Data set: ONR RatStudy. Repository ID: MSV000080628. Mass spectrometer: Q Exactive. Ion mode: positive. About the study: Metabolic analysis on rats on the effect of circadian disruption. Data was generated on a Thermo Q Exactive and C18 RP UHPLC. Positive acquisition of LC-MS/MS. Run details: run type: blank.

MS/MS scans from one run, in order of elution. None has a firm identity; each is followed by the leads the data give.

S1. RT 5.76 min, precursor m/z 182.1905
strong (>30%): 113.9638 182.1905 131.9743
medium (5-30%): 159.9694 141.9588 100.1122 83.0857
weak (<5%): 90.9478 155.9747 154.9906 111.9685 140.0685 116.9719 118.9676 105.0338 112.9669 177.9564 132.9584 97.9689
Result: The ion is C12H24N+. Some main peaks are unassigned, so the spectrum may be mixed.

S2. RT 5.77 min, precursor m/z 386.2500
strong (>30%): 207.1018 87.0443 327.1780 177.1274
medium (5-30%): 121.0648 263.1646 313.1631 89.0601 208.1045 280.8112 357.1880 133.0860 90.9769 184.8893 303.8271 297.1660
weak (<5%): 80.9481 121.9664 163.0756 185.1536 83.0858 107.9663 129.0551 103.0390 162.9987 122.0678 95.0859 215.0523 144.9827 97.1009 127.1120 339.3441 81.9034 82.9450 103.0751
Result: Losses from the precursor: C3H9N to 327.1780.

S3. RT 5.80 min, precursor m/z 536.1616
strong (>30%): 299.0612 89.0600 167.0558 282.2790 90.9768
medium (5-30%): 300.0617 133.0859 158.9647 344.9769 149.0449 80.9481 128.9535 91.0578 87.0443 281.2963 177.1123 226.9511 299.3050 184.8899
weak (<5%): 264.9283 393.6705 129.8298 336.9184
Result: Reads as siloxane background ion. A better scan would help confirm this.

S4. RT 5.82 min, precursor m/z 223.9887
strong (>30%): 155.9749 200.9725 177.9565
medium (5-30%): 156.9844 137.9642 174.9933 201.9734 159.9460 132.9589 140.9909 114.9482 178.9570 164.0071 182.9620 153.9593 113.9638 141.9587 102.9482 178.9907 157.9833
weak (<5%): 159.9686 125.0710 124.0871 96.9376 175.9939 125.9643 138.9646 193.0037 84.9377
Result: Reads as inorganic or metal-containing ion.

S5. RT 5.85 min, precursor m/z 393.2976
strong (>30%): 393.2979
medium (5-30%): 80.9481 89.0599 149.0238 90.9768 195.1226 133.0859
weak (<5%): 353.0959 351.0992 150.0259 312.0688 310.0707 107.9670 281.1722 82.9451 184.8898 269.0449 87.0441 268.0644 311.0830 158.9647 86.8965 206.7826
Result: Ion formula probably C24H41O4+. A better scan would help confirm this.

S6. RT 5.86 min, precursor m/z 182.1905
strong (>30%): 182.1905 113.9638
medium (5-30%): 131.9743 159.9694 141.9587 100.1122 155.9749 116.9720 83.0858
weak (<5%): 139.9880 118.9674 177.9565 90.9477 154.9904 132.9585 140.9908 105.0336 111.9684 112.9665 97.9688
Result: The ion is C12H24N+. Some main peaks are unassigned, so the spectrum may be mixed.

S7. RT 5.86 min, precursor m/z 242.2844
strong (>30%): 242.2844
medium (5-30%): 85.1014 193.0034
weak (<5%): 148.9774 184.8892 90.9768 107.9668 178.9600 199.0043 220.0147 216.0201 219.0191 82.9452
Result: Ion formula probably C16H36N+.

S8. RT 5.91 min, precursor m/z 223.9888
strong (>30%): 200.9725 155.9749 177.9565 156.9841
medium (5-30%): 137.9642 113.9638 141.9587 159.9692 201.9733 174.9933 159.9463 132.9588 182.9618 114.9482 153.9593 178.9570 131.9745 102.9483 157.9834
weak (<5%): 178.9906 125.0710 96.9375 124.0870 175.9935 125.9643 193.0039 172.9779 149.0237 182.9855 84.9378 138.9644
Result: Reads as inorganic or metal-containing ion.

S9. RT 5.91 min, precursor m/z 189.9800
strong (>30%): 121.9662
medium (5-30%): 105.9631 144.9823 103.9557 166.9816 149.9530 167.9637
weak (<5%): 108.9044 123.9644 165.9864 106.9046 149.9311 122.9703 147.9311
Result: Reads as inorganic or metal-containing ion.

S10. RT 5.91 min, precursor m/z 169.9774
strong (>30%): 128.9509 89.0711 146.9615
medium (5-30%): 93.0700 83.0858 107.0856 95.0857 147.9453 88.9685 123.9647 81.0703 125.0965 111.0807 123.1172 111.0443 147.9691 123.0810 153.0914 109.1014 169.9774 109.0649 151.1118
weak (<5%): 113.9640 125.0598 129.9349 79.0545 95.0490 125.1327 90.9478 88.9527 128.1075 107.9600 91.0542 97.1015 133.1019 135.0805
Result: Reads as inorganic or metal-containing ion. A better scan would help confirm this.

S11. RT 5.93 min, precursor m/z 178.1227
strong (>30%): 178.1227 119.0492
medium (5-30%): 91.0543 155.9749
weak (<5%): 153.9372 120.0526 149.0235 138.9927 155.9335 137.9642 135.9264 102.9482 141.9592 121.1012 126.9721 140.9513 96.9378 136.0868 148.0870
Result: Ion formula probably C11H16NO+.
Chance of each structure for C11H16NO [M]+: trimethyl(phenacyl)azanium, C[N+](C)(C)CC(=O)c1ccccc1 0.15; not listed 0.85
Assigned peaks: m/z 91.0543 C7H7+; m/z 119.0492 C8H7O+; m/z 178.1227 precursor

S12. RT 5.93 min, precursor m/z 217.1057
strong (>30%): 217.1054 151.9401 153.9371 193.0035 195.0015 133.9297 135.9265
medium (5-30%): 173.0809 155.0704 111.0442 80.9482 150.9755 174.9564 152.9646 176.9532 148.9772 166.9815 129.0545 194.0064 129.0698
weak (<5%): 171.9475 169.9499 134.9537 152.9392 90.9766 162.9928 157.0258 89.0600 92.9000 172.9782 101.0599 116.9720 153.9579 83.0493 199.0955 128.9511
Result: Ion formula probably C9H14N4NaO+. A better scan would help confirm this. Some main peaks are unassigned, so the spectrum may be mixed.

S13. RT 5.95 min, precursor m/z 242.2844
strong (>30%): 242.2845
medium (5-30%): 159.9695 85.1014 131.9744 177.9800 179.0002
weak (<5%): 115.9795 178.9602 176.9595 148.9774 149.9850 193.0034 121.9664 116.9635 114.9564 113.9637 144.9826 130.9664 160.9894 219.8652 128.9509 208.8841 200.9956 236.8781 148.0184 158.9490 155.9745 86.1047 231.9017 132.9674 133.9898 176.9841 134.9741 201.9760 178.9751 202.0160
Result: The ion is C16H36N+. A better scan would help confirm this.

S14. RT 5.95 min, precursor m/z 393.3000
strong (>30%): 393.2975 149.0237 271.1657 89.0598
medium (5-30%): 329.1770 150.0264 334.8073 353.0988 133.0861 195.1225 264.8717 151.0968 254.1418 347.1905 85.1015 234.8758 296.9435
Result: Ion formula probably C24H41O4+.

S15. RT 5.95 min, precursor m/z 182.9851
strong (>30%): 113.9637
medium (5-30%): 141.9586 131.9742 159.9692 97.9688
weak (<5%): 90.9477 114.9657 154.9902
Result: Reads as inorganic or metal-containing ion.

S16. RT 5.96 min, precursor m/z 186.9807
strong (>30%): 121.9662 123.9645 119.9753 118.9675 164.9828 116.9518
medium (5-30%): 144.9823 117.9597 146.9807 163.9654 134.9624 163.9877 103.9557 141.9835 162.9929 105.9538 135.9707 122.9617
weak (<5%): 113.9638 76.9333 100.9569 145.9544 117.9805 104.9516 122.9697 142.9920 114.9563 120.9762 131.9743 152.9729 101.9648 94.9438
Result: Reads as inorganic or metal-containing ion.
